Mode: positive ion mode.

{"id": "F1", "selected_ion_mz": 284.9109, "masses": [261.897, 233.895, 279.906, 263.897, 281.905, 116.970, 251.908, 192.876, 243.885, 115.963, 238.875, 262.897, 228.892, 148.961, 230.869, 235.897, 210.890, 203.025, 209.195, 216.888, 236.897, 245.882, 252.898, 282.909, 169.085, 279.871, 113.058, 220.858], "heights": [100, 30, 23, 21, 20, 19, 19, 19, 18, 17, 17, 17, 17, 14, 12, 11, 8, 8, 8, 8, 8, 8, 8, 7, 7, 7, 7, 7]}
Reads as inorganic or metal-containing ion. Confidence 0.80. Elutes at 526 s.

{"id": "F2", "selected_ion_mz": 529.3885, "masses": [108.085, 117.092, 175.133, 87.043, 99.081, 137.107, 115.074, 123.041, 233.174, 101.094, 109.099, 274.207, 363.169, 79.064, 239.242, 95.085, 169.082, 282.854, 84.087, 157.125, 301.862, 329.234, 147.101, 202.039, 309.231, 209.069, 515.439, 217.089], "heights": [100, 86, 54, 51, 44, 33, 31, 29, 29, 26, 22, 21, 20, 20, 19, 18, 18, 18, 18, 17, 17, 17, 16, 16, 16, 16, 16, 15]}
Ion formula probably C33H53O5+. Some main peaks are unassigned, so the spectrum may be mixed. Elutes at 523 s.

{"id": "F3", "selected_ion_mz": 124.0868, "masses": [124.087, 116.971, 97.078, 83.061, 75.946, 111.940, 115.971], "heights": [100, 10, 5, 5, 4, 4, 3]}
Composition C6H10N3+; not identified further. Elutes at 505 s.

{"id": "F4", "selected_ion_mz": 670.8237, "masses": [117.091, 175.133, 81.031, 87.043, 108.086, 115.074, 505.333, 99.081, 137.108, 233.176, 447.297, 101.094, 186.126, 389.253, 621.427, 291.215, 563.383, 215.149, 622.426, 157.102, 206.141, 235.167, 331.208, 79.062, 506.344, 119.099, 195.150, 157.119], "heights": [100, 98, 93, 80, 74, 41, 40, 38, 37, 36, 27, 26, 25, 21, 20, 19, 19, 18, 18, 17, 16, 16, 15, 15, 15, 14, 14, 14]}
Fragments with one fitting formula: 117.091 C6H13O2+, 99.081 C6H11O+. Elutes at 514 s.

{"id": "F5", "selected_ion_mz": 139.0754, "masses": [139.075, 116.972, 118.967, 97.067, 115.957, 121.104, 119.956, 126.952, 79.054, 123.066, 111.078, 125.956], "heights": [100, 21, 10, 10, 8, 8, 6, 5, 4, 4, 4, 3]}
Likely formula C8H10O2 ([M+H]+, ion C8H11O2+). Elutes at 529 s.

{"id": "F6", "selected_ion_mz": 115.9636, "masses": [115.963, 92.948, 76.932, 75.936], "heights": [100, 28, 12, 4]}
Reads as inorganic or metal-containing ion. This scan alone may not settle the call. Confidence 0.67. Elutes at 503 s.

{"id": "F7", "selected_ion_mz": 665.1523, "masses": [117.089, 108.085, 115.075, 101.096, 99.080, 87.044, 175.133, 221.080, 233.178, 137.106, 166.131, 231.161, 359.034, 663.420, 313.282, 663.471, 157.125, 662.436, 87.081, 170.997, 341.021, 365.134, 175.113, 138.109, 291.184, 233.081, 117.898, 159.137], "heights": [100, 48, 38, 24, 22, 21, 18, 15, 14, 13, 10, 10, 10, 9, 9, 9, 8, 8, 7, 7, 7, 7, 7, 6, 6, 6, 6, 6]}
Fragments with one fitting formula: 159.137 C9H19O2+, 115.075 C6H11O2+, 101.096 C6H13O+, 99.080 C6H11O+, 87.081 C5H11O+, 87.044 C4H7O2+. Elutes at 504 s.

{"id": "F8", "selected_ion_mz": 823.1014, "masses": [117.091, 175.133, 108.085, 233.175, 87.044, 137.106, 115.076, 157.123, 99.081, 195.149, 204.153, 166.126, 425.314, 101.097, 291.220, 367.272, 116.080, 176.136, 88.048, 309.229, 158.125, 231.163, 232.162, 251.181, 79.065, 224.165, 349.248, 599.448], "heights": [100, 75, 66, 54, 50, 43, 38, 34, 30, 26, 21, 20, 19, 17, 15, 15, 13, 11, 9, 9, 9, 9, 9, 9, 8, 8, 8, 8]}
Fragments with one fitting formula: 117.091 C6H13O2+, 99.081 C6H11O+, 87.044 C4H7O2+. Elutes at 533 s.

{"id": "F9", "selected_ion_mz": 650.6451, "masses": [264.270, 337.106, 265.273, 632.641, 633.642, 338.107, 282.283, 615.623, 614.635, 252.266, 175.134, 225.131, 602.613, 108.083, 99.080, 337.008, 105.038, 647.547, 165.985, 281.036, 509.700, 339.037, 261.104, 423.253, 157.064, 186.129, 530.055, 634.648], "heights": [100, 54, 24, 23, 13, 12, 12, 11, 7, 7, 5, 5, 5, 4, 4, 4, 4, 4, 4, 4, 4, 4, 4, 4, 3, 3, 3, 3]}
Composition C42H84NO3+; not identified further. This scan alone may not settle the call. Elutes at 500 s.

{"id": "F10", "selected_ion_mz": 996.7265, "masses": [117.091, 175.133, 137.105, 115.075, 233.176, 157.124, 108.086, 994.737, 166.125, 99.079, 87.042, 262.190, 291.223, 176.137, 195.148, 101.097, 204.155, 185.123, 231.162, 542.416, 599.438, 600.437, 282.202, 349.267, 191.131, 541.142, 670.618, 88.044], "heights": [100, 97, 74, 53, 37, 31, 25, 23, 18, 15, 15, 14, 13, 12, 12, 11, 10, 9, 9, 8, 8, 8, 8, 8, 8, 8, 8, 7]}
Fragments with one fitting formula: 117.091 C6H13O2+, 115.075 C6H11O2+. Elutes at 520 s.

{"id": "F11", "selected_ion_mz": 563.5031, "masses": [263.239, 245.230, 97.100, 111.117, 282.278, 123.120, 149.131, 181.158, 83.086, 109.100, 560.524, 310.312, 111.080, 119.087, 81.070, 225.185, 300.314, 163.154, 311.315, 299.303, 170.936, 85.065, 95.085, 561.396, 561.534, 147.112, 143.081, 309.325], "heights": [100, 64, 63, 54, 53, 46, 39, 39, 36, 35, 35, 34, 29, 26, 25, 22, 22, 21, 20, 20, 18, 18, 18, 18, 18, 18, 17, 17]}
Ion formula probably C36H67O4+. Some main peaks are unassigned, so the spectrum may be mixed. Elutes at 519 s.

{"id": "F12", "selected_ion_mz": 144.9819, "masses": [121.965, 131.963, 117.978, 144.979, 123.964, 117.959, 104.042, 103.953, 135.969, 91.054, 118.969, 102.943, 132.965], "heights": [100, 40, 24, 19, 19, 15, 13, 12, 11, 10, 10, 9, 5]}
Reads as inorganic or metal-containing ion. Confidence 0.80. Elutes at 505 s.

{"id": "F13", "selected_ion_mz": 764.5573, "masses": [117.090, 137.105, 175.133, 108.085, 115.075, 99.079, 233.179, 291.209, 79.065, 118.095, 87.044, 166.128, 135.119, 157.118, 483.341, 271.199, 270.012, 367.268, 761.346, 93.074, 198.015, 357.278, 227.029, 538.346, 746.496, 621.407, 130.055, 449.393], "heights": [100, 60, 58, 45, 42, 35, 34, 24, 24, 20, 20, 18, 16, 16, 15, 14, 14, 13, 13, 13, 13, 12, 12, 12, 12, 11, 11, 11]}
Ion formula probably C44H79NO7P+. This scan alone may not settle the call. Elutes at 506 s.

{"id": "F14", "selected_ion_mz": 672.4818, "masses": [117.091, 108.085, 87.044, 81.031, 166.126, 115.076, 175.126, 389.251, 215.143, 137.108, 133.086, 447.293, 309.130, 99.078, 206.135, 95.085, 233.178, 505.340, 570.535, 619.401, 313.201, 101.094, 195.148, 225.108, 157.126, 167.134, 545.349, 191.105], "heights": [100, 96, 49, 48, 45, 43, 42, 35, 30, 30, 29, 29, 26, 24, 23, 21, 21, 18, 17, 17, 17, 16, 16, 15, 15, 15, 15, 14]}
Fragments with one fitting formula: 117.091 C6H13O2+, 95.085 C7H11+, 87.044 C4H7O2+. Elutes at 502 s.

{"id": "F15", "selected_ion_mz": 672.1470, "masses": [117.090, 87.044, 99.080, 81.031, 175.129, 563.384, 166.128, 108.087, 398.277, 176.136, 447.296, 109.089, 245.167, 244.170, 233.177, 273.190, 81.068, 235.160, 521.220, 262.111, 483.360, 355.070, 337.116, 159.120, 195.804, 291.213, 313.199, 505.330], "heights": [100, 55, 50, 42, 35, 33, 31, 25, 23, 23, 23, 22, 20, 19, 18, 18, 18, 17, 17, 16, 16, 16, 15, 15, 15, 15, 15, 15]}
Fragments with one fitting formula: 99.080 C6H11O+, 87.044 C4H7O2+. Elutes at 503 s.

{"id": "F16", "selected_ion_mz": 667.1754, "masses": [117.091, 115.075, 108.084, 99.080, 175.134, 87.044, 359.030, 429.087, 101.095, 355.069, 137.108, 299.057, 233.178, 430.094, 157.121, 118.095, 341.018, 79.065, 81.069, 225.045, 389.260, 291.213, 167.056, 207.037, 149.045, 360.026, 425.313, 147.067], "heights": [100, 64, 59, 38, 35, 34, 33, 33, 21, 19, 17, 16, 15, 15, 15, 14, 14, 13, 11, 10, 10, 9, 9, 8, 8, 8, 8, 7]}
Reads as siloxane background ion. This scan alone may not settle the call. Confidence 0.93. Elutes at 509 s.

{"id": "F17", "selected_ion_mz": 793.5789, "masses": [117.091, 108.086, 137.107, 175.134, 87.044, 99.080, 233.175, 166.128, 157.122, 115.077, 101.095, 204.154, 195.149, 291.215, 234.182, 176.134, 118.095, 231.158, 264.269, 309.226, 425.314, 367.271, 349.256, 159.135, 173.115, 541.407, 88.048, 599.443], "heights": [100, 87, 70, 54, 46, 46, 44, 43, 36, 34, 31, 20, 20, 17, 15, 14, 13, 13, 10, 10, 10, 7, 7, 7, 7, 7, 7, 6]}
Fragments with one fitting formula: 157.122 C9H17O2+, 137.107 C8H13N2+, 117.091 C6H13O2+, 99.080 C6H11O+, 87.044 C4H7O2+. Elutes at 521 s.

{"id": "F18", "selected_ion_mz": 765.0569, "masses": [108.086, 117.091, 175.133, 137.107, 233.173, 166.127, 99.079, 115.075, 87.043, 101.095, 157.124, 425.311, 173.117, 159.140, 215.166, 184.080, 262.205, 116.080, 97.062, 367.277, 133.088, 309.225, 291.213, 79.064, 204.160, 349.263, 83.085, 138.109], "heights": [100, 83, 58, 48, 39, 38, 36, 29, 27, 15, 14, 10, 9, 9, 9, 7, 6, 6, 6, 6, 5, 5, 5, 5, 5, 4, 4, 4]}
Fragments with one fitting formula: 173.117 C9H17O3+, 137.107 C8H13N2+, 117.091 C6H13O2+, 115.075 C6H11O2+. Elutes at 508 s.

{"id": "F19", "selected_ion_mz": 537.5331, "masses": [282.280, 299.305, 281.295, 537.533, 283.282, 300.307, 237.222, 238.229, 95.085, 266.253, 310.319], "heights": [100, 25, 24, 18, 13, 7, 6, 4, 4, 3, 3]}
Composition C34H69N2O2+; not identified further. Elutes at 512 s.

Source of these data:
Organism: Homo sapiens
Mass spectrometer: maXis
Study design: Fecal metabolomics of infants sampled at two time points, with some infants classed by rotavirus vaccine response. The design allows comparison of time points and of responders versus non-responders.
Extract: ethanol extraction
Material: stool
Recent antibiotic use: <1 month
Data set: CMI - UVA Fecal Metabolomics 10.11.2018
Accession: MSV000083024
